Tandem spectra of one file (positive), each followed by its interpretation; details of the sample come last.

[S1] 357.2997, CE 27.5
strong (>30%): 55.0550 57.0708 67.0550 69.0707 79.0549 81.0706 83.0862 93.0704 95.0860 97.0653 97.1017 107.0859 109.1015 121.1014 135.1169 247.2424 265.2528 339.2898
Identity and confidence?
A weak lead: MG 18:1, C21H40O4, [M+H]+. (p = 0.51).
Assigned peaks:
339.2898 = C21H39O3+ loss of H2O
265.2528 = C18H33O+ loss of C3H8O3
247.2424 = C18H31+
135.1169 = C10H15+
121.1014 = C9H13+
109.1015 = C8H13+
107.0859 = C8H11+
97.1017 = C7H13+
97.0653 = C6H9O+
95.0860 = C7H11+
93.0704 = C7H9+
83.0862 = C6H11+
81.0706 = C6H9+
79.0549 = C6H7+
69.0707 = C5H9+
67.0550 = C5H7+
57.0708 = C4H9+
55.0550 = C4H7+

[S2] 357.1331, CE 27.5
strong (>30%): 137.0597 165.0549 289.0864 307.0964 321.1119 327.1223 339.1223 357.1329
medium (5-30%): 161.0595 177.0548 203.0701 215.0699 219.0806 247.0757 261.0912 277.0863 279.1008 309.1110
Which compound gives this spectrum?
Ion C20H21O6+, likely [M+H]+ of C20H20O6; structure open. (p = 0.80).
Candidates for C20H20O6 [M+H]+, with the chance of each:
Balanophonin, COc1cc(C2Oc3c(OC)cc(C=CC=O)cc3C2CO)ccc1O 0.43
COc1cc2c(cc1O)-c1c(OC)cc(C=CC=O)cc1C(CO)C2O 0.04
something else 0.53
Assigned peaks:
357.1329 = C20H21O6+ (precursor)
339.1223 = C20H19O5+ loss of H2O
327.1223 = C19H19O5+ loss of CH2O
321.1119 = C20H17O4+ loss of 2 H2O
307.0964 = C19H15O4+ loss of CH6O2
289.0864 = C19H13O3+ loss of CH8O3
277.0863 = C18H13O3+ loss of C2H8O3
261.0912 = C18H13O2+ loss of C2H8O4
247.0757 = C17H11O2+
219.0806 = C16H11O+
215.0699 = C13H11O3+
203.0701 = C12H11O3+
177.0548 = C10H9O3+
165.0549 = C9H9O3+
161.0595 = C10H9O2+
137.0597 = C8H9O2+

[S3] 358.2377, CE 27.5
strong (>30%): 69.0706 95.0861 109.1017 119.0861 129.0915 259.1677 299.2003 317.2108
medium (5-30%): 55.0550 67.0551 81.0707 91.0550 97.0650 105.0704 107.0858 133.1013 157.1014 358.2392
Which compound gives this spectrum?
Ion formula probably C22H32NO3+. (p = 0.61).
Assigned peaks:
358.2392 = C22H32NO3+ (precursor)
317.2108 = C20H29O3+ loss of C2H3N
299.2003 = C20H27O2+ loss of C2H5NO
157.1014 = C12H13+
133.1013 = C10H13+
129.0915 = C7H13O2+
119.0861 = C9H11+
109.1017 = C8H13+
107.0858 = C8H11+
105.0704 = C8H9+
97.0650 = C6H9O+
95.0861 = C7H11+
91.0550 = C7H7+
81.0707 = C6H9+
69.0706 = C5H9+
67.0551 = C5H7+
55.0550 = C4H7+

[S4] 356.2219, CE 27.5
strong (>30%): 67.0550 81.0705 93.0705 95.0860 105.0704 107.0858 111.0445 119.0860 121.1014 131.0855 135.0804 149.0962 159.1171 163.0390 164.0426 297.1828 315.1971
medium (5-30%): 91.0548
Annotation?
Ion formula probably C22H30NO3+. (p = 0.50).
Assigned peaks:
315.1971 = C20H27O3+ loss of C2H3N
163.0390 = C9H7O3+
159.1171 = C12H15+
149.0962 = C10H13O+
135.0804 = C9H11O+
131.0855 = C10H11+
121.1014 = C9H13+
119.0860 = C9H11+
111.0445 = C6H7O2+
107.0858 = C8H11+
105.0704 = C8H9+
95.0860 = C7H11+
93.0705 = C7H9+
91.0548 = C7H7+
81.0705 = C6H9+
67.0550 = C5H7+

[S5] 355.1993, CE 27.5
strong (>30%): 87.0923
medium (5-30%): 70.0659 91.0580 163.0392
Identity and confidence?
Fragments with one fitting formula: 87.0923 C4H11N2+. Formula candidates: C14H32N2O6P+ (81% of fragment height).

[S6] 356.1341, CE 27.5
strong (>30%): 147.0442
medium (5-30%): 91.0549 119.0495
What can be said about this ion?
Ion C16H22NO8+, likely [M+NH4]+ of C16H18O8; structure open. (p = 0.72).
Candidates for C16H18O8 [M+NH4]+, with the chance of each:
4-P-Coumaroylquinic acid, O=C(C=Cc1ccc(O)cc1)OC1C(O)CC(O)(C(=O)O)CC1O 0.09
O=C(C=Cc1ccc(O)cc1)OC1CC(O)(C(=O)O)CC(O)C1O 0.07
something else 0.84
Assigned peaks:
147.0442 = C9H7O2+
119.0495 = C8H7O+
91.0549 = C7H7+

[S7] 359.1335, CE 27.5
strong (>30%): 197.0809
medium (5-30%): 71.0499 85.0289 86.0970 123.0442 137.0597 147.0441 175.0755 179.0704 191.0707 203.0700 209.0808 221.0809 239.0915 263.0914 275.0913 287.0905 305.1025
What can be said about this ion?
Mass differences fit C6H10O5 to 197.0809, C6H12O6 to 179.0704. Fragments with one fitting formula: 123.0442 C7H7O2+, 86.0970 C5H12N+, 85.0289 C4H5O2+, 71.0499 C4H7O+.

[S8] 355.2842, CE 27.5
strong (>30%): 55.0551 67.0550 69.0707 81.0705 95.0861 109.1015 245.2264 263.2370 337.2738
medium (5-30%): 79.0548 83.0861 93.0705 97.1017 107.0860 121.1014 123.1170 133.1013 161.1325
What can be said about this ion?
Ion C21H39O4+, likely [M+H]+ of C21H38O4; structure open. (p = 0.97).
Assigned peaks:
337.2738 = C21H37O3+ loss of H2O
263.2370 = C18H31O+ loss of C3H8O3
245.2264 = C18H29+
161.1325 = C12H17+
133.1013 = C10H13+
123.1170 = C9H15+
121.1014 = C9H13+
109.1015 = C8H13+
107.0860 = C8H11+
97.1017 = C7H13+
95.0861 = C7H11+
93.0705 = C7H9+
83.0861 = C6H11+
81.0705 = C6H9+
79.0548 = C6H7+
69.0707 = C5H9+
67.0550 = C5H7+
55.0551 = C4H7+

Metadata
Species named by the depositors: Solidago canadensis
MS platform: Q Exactive
Data set: Reference metabolome of Solidago canadensis, several tissues, redundant spectra removed
